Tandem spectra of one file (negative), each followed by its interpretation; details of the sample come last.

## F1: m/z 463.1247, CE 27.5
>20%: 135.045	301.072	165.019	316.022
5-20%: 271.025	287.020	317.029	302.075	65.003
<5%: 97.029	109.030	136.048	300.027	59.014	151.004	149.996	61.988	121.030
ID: [M-H]- of C22H24O11; a weak lead is COc1cc(O)c2c(c1)OC(c1ccc(O)c(OC3OC(CO)C(O)C(O)C3O)c1)CC2=O or something close to it. Likely class: Flavonoids.
Annotated peaks: 316.022 C15H8O8-• | 301.072 C16H13O6- | 165.019 C8H5O4- | 135.045 C8H7O2- | 97.029 C5H5O2- | 65.003 C4HO-

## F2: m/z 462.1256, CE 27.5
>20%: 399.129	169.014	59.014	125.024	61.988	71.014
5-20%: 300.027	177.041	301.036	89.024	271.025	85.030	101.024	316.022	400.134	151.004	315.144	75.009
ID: Best ion formula, uncertain: C18H24NO13-.
Annotated peaks: 301.036 C15H9O7- | 177.041 C6H9O6- | 169.014 C7H5O5- | 125.024 C6H5O3- | 101.024 C4H5O3- | 89.024 C3H5O3- | 85.030 C4H5O2- | 75.009 C2H3O3- | 71.014 C3H3O2- | 59.014 C2H3O2-

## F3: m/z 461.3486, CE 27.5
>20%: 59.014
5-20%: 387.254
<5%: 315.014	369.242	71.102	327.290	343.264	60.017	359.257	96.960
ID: Low-mass fragments fit 59.014 C2H3O2-. Formula candidates: C25H49O7- 0.42.

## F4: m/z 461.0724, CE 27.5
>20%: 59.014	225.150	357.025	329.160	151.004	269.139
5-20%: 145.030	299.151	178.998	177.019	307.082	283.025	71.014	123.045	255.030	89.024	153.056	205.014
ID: Best ion formula, uncertain: C21H17O12-.
Annotated peaks: 357.025 C17H9O9- | 177.019 C9H5O4- | 153.056 C8H9O3- | 145.030 C9H5O2- | 123.045 C7H7O2- | 89.024 C3H5O3- | 71.014 C3H3O2- | 59.014 C2H3O2-

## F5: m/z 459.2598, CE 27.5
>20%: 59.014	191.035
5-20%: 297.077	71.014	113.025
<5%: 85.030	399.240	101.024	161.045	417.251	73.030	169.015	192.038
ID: Formula candidates: C23H39O9- 0.81. Under C23H39O9-: main product ions: 399.240 C21H35O7-, 191.035 C10H7O4-, 113.025 C5H5O3-, 85.030 C4H5O2-, 71.014 C3H3O2-, 59.014 C2H3O2-.

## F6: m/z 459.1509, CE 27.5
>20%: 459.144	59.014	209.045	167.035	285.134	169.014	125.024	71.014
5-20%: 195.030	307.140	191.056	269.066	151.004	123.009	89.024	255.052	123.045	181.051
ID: Low-mass fragments fit 125.024 C6H5O3-, 123.045 C7H7O2-, 89.024 C3H5O3-, 71.014 C3H3O2-, 59.014 C2H3O2-. Often a marker: 89.024 (lactate); isomers are possible.

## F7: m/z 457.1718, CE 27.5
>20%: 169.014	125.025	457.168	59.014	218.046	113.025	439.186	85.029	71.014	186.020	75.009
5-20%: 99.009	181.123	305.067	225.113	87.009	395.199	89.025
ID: Low-mass fragments fit 125.025 C6H5O3-, 113.025 C5H5O3-, 99.009 C4H3O3-, 89.025 C3H5O3-, 87.009 C3H3O3-, 85.029 C4H5O2-, 75.009 C2H3O3-, 71.014 C3H3O2-, 59.014 C2H3O2-. Often a marker: 113.025 (hexuronic acid or hexose fragment); isomers are possible.

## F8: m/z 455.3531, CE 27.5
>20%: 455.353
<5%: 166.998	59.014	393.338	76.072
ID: Likely formula C30H48O3 ([M-H]-, ion C30H47O3-).

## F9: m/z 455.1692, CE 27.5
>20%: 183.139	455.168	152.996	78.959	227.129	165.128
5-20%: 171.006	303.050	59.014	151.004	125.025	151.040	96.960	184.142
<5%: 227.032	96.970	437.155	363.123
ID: Tentatively the lipid LPG 12:2;O2 (C18H33O11P, [M-H]-).
Annotated peaks: 455.168 precursor | 303.050 C8H16O10P- | 227.129 C12H19O4- | 227.032 C6H12O7P- | 183.139 C11H19O2- | 171.006 C3H8O6P- | 165.128 C11H17O- | 152.996 C3H6O5P- | 151.040 C8H7O3- | 125.025 C6H5O3- | 96.970 H2O4P- | 78.959 O3P- | 59.014 C2H3O2-

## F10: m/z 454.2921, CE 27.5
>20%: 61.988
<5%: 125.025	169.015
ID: Formula candidates: C23H40N3O6- 0.85.

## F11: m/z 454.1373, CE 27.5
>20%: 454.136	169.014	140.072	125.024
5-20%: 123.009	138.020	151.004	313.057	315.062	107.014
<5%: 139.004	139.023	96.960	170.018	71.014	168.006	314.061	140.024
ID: Low-mass fragments fit 140.072 C7H10NO2-, 125.024 C6H5O3-, 71.014 C3H3O2-.

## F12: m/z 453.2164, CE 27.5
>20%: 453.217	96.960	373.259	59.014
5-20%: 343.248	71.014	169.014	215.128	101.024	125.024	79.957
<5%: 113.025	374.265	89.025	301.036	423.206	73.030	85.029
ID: Best ion formula, uncertain: C20H37O9S-.
Annotated peaks: 453.217 precursor | 423.206 C19H35O8S- | 373.259 C20H37O6- | 215.128 C11H19O4- | 169.014 C7H5O5- | 125.024 C6H5O3- | 113.025 C5H5O3- | 101.024 C4H5O3- | 96.960 HO4S- | 89.025 C3H5O3- | 73.030 C3H5O2- | 71.014 C3H3O2- | 59.014 C2H3O2-

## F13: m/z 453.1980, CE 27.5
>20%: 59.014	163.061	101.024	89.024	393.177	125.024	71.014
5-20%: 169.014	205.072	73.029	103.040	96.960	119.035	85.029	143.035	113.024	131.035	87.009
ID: Likely formula C17H30O10 ([M+CH3COO]-, ion C19H33O12-).
Candidates for C17H30O10 [M+CH3COO]-, with the chance of each: C=C(C)CCOC1OC(COC2OC(C)C(O)C(O)C2O)C(O)C(O)C1O (in silico) (0.11) | C=CC(C)(C)OC1OC(COC2OC(C)C(O)C(O)C2O)C(O)C(O)C1O (0.08) | not listed (0.81)
Annotated peaks: 393.177 C17H29O10- | 205.072 C8H13O6- | 169.014 C7H5O5- | 163.061 C6H11O5- | 143.035 C6H7O4- | 131.035 C5H7O4- | 125.024 C6H5O3- | 119.035 C4H7O4- | 113.024 C5H5O3- | 103.040 C4H7O3- | 101.024 C4H5O3- | 89.024 C3H5O3- | 87.009 C3H3O3- | 85.029 C4H5O2- | 73.029 C3H5O2- | 71.014 C3H3O2- | 59.014 C2H3O2-

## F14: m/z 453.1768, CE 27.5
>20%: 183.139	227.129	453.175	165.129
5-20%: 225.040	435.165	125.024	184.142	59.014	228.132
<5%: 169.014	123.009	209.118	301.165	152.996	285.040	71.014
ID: Best ion formula, uncertain: C22H29O10-.
Annotated peaks: 453.175 precursor | 227.129 C12H19O4- | 225.040 C10H9O6- | 183.139 C11H19O2- | 169.014 C7H5O5- | 165.129 C11H17O- | 125.024 C6H5O3- | 59.014 C2H3O2-

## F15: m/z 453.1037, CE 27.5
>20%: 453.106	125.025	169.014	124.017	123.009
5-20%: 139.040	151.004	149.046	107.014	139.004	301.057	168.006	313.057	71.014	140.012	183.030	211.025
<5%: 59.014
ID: [M-H]- of C20H22O12; a weak lead is COc1cc(O)cc(OC2OC(COC(=O)c3cc(O)c(O)c(O)c3)C(O)C(O)C2O)c1 or something close to it. Likely class: Organooxygen compounds.
Annotated peaks: 453.106 precursor | 313.057 C13H13O9- | 301.057 C12H13O9- | 211.025 C9H7O6- | 183.030 C8H7O5- | 169.014 C7H5O5- | 168.006 C7H4O5-• | 149.046 C5H9O5- | 139.040 C7H7O3- | 125.025 C6H5O3- | 124.017 C6H4O3-• | 71.014 C3H3O2- | 59.014 C2H3O2-

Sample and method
Study organism: Calliandra haematocephala
Instrument: Q Exactive
Title: Reference metabolome of Calliandra haematocephala, several tissues, redundant spectra removed
